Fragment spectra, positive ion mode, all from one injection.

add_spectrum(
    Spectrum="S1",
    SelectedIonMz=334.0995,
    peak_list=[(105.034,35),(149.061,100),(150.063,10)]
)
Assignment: Unassigned. Eluted at 1.8 min.

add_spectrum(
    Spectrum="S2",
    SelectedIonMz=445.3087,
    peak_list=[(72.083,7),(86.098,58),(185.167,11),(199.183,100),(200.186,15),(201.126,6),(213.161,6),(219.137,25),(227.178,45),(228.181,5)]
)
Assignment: Ion C21H41N4O6+, likely [M+H]+ of C21H40N4O6; structure open. Eluted at 2.9 min.
Peak assignments: 86.098 C5H12N+ | 185.167 C10H21N2O+ | 213.161 C11H21N2O2+ | 219.137 C14H19O2+

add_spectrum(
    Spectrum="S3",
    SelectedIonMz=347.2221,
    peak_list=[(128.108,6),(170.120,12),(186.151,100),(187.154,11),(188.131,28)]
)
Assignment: Ion C16H31N2O6+, likely [M+H]+ of C16H30N2O6; structure open. This scan alone may not settle the call. Eluted at 2.7 min.
Peak assignments: 128.108 C7H14NO+ | 170.120 C9H16NO2+ | 186.151 C10H20NO2+

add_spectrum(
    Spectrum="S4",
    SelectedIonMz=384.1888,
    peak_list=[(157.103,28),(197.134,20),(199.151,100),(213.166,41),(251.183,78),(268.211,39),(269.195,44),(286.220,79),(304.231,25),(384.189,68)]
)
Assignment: Ion C19H30NO5S+, likely [M+H]+ of C19H29NO5S; structure open. Eluted at 2.7 min.
Peak assignments: 157.103 C12H13+ | 197.134 C15H17+ | 199.151 C12H23S+ | 251.183 C16H27S+ | 268.211 C16H30NS+ | 269.195 C16H29OS+ | 286.220 C19H28NO+ | 304.231 C19H30NO2+ | 384.189 precursor

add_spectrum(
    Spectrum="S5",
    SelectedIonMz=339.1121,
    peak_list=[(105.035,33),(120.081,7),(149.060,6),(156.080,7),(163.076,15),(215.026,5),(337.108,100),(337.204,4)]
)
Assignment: [M+Na]+ of C18H18O5; best candidate, uncertain: Diethylene glycol dibenzoate, O=C(OCCOCCOC(=O)c1ccccc1)c1ccccc1. What was isolated is the M+2 isotope of that ion. Eluted at 1.6 min.

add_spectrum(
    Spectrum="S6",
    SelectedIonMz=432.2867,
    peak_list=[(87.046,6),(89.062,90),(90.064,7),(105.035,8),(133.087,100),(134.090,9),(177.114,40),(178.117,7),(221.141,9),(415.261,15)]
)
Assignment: [M+NH4]+ of C18H38O10, probably Nonaethylene glycol, OCCOCCOCCOCCOCCOCCOCCOCCOCCO. Class: Organooxygen compounds. Eluted at 3.0 min.
Peak assignments: 87.046 C4H7O2+ | 89.062 C4H9O2+ from *CCOCCO | 105.035 C7H5O+ | 133.087 C6H13O3+ from *CCOCCOCCO | 177.114 C8H17O4+ from *CCOCCOCCOCCO | 221.141 C10H21O5+ from *CCOCCOCCOCCOCCO
Ranked candidates for C18H38O10 [M+NH4]+: Nonaethylene glycol, OCCOCCOCCOCCOCCOCCOCCOCCOCCO: 86% | none of these: 14%

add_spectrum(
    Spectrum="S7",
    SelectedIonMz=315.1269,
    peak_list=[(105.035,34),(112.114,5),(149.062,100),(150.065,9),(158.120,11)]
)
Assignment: Likely Diethylene glycol dibenzoate, O=C(OCCOCCOC(=O)c1ccccc1)c1ccccc1 or a close isomer (C18H18O5, [M+H]+). Eluted at 2.7 min.
Peak assignments: 105.035 C7H5O+ | 149.062 C9H9O2+
Ranked candidates for C18H18O5 [M+H]+: Diethylene glycol dibenzoate, O=C(OCCOCCOC(=O)c1ccccc1)c1ccccc1: 48% | none of these: 52%

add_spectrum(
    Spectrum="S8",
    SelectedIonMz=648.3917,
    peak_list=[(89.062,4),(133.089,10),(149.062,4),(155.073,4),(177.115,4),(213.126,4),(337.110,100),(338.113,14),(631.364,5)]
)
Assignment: Candidate ion formulas, none certain: C39H54NO7+, score 0.31. Eluted at 3.4 min.

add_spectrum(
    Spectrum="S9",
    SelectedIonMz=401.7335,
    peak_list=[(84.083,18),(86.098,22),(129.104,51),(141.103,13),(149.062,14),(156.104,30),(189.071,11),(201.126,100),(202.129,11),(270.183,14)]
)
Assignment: By mass alone: 156.104 C8H14NO2+, 129.104 C6H13N2O+, 86.098 C5H12N+, 84.083 C5H10N+. Eluted at 2.7 min.

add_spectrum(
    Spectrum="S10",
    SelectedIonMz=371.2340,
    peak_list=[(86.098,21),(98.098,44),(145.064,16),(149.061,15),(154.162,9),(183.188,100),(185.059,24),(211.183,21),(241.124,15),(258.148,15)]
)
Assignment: By mass alone: 98.098 C6H12N+, 86.098 C5H12N+. Eluted at 2.9 min.

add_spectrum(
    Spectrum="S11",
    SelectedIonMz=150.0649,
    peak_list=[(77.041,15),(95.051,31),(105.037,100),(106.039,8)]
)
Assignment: Ion formula probably C7H8N3O+. This scan alone may not settle the call. Much of the strong signal is not assigned to this ion. Eluted at 2.8 min.

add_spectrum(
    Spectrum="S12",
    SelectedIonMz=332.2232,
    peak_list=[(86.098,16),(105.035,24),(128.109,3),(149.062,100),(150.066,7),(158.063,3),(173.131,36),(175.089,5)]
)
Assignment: Ion formula probably C20H30NO3+. This spectrum alone may not be enough to confirm it. Eluted at 3.1 min.
Peak assignments: 86.098 C5H12N+ | 105.035 C7H5O+ | 149.062 C9H9O2+ | 173.131 C13H17+

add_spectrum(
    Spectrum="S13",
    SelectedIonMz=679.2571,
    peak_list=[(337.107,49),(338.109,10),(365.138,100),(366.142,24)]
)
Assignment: Candidate ion formulas, none certain: C40H39O10+, score 0.14. Eluted at 1.7 min.

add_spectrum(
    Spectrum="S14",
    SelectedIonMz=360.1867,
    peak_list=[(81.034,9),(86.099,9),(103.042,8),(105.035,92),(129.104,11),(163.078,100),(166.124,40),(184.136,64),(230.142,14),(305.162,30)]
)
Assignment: By mass alone: 129.104 C6H13N2O+. Eluted at 2.6 min.

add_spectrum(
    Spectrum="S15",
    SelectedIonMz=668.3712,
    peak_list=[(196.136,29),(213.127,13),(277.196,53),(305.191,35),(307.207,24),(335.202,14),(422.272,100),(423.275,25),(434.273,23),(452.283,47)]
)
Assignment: Candidate ion formulas, none certain: C40H50N3O6+, score 0.15. Eluted at 3.0 min.

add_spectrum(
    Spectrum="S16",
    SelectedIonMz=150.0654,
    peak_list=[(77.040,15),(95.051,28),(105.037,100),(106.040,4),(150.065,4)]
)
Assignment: Ion formula probably C7H8N3O+. This scan alone may not settle the call. Much of the strong signal is not assigned to this ion. Eluted at 3.4 min.

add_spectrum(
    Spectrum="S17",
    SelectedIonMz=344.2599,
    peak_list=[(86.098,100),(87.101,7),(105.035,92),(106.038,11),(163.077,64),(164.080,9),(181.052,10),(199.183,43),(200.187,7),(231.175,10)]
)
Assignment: Candidate ion formulas, none certain: C22H34NO2+, score 0.73. If right, neutral C22H33NO2, [M+H]+. If C22H34NO2+: fragment formulas: 231.175 C16H23O+, 163.077 C10H11O2+, 105.035 C7H5O+, 86.098 C5H12N+. Eluted at 3.2 min.

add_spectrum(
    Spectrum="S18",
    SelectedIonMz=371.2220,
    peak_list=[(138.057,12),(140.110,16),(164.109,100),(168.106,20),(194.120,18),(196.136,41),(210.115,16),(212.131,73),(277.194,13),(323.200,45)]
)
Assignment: Ion formula probably C18H31N2O6+. Eluted at 2.4 min.
Peak assignments: 138.057 C7H8NO2+ | 164.109 C10H14NO+ | 194.120 C11H16NO2+ | 196.136 C11H18NO2+ | 210.115 C11H16NO3+ | 212.131 C11H18NO3+ | 277.194 C16H25N2O2+ | 323.200 C17H27N2O4+

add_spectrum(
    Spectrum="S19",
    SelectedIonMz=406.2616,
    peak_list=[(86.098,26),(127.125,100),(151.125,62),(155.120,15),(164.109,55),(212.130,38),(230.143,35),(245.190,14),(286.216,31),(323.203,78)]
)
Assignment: By mass alone: 86.098 C5H12N+. Eluted at 3.3 min.

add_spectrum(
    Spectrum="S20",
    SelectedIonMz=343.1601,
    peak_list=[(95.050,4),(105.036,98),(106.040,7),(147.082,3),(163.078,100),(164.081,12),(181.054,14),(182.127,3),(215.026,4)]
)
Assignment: Candidate ion formulas, none certain: C18H23N4OS+, score 0.24. Eluted at 3.3 min.

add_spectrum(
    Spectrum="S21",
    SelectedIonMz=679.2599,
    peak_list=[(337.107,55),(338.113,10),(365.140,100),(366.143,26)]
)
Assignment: Candidate ion formulas, none certain: C33H43O15+, score 0.49. Eluted at 2.3 min.

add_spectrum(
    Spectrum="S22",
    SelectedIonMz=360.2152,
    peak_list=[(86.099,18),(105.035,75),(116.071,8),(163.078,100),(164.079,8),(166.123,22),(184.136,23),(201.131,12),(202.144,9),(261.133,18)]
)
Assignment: Composition C16H30N3O6+; not identified further. This scan alone may not settle the call. Eluted at 2.8 min.
Peak assignments: 105.035 C7H5O+ | 116.071 C5H10NO2+ | 166.123 C10H16NO+ | 184.136 C10H18NO2+ | 202.144 C10H20NO3+ | 261.133 C12H21O6+

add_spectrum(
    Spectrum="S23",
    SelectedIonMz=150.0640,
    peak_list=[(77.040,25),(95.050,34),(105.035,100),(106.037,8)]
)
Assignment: Composition C9H9O2+; not identified further. What was isolated is the M+1 isotope of that ion. Eluted at 1.7 min.

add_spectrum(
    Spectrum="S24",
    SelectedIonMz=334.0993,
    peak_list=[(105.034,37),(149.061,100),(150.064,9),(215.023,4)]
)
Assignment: Unassigned. Eluted at 2.1 min.

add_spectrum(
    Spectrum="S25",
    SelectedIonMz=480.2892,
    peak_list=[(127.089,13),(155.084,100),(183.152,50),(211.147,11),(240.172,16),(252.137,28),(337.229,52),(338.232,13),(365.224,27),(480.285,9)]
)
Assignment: Composition C23H38N5O6+; not identified further. Much of the strong signal is not assigned to this ion. Eluted at 3.0 min.

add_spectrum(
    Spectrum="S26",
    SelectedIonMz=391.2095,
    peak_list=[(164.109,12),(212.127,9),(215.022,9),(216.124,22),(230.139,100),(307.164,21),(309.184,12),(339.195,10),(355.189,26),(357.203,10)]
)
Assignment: Ion C17H31N2O8+, likely [M+H]+ of C17H30N2O8; structure open. Class: Carboxylic acids and derivatives. Eluted at 1.3 min.
Peak assignments: 164.109 C10H14NO+ | 212.127 C11H18NO3+ | 216.124 C10H18NO4+ | 230.139 C11H20NO4+ | 307.164 C16H23N2O4+ | 309.184 C16H25N2O4+ | 355.189 C17H27N2O6+
Ranked candidates for C17H30N2O8 [M+H]+: CC(C)CC(NCC(=O)C(O)C(O)C(O)CO)C(=O)N1CCCC1C(=O)O (in silico): 17% | CCC(C)C(NCC(=O)C(O)C(O)C(O)CO)C(=O)N1CCCC1C(=O)O (in silico): 3% | none of these: 80%

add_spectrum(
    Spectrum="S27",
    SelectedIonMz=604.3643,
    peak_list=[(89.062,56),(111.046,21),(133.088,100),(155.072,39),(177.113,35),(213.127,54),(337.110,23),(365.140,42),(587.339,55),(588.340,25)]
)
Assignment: Mass differences fit NH3 to 587.339. By mass alone: 111.046 C6H7O2+. Eluted at 3.3 min.

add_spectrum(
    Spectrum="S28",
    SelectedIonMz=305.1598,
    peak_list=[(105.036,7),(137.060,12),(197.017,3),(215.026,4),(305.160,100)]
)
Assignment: Composition C12H26NaO7+; not identified further. Another ion of the same compound would help confirm this. Eluted at 2.1 min.

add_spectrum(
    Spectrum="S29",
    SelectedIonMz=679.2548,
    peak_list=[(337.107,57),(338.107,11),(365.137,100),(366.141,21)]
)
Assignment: Candidate ion formulas, none certain: C40H39O10+, score 0.24. Eluted at 1.2 min.

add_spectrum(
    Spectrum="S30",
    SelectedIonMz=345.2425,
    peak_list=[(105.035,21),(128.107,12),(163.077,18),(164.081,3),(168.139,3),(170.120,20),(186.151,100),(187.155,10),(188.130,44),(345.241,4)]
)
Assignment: Ion C17H33N2O5+, likely [M+H]+ of C17H32N2O5; structure open. Eluted at 2.6 min.
Peak assignments: 105.035 C7H5O+ | 128.107 C7H14NO+ | 163.077 C10H11O2+ | 170.120 C9H16NO2+ | 186.151 C10H20NO2+ | 345.241 precursor

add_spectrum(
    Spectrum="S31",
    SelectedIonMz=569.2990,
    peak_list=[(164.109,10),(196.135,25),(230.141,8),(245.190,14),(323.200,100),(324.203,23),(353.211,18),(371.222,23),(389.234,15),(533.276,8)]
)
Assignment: Mass differences fit C6H12O6 to 389.234, C12H20O10 to 245.190. Candidate ion formulas, none certain: C30H41N4O7+, score 0.14; C35H41N2O5+, score 0.10. Eluted at 2.4 min.

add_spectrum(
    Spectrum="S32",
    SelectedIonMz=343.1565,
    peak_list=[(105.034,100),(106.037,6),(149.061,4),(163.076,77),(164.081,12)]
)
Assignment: [M+H]+ of C20H22O5; best candidate, uncertain: Di(propylene glycol) dibenzoate, CC(COCC(C)OC(=O)c1ccccc1)OC(=O)c1ccccc1. Eluted at 1.2 min.
Peak assignments: 105.034 C7H5O+ | 163.076 C10H11O2+
Ranked candidates for C20H22O5 [M+H]+: Di(propylene glycol) dibenzoate, CC(COCC(C)OC(=O)c1ccccc1)OC(=O)c1ccccc1: 60% | 2-(2-benzoyloxypropoxy)propyl benzoate, CC(COC(=O)c1ccccc1)OCC(C)OC(=O)c1ccccc1: 11% | 3-(3-benzoyloxypropoxy)propyl benzoate, O=C(OCCCOCCCOC(=O)c1ccccc1)c1ccccc1: 10% | 2-(1-benzoyloxypropan-2-yloxy)propyl benzoate, CC(COC(=O)c1ccccc1)OC(C)COC(=O)c1ccccc1: 9% | none of these: 10%

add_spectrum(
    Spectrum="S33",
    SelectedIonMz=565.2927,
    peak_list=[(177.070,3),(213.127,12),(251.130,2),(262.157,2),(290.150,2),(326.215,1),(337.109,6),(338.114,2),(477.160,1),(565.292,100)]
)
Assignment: Ion formula probably C26H41N6O8+. This scan alone may not settle the call. Eluted at 3.2 min.
Peak assignments: 177.070 C14H9+ | 213.127 C15H17O+ | 290.150 C15H20N3O3+ | 337.109 C9H17N6O8+

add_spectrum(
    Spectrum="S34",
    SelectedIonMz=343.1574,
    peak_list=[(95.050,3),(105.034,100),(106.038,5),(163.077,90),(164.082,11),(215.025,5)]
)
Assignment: [M+H]+ of C20H22O5; best candidate, uncertain: Di(propylene glycol) dibenzoate, CC(COCC(C)OC(=O)c1ccccc1)OC(=O)c1ccccc1. Eluted at 2.3 min.
Peak assignments: 105.034 C7H5O+ | 163.077 C10H11O2+
Ranked candidates for C20H22O5 [M+H]+: Di(propylene glycol) dibenzoate, CC(COCC(C)OC(=O)c1ccccc1)OC(=O)c1ccccc1: 60% | 2-(2-benzoyloxypropoxy)propyl benzoate, CC(COC(=O)c1ccccc1)OCC(C)OC(=O)c1ccccc1: 11% | 3-(3-benzoyloxypropoxy)propyl benzoate, O=C(OCCCOCCCOC(=O)c1ccccc1)c1ccccc1: 10% | 2-(1-benzoyloxypropan-2-yloxy)propyl benzoate, CC(COC(=O)c1ccccc1)OC(C)COC(=O)c1ccccc1: 9% | none of these: 10%

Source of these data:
Species: Homo sapiens
MS platform: maXis
Preparation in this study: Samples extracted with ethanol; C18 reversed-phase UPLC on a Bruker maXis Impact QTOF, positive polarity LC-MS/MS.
Material: feces
Method: C18 RP-UPLC maXis Impact positive mode
Clinical group: healthy late preterm infant
Tags: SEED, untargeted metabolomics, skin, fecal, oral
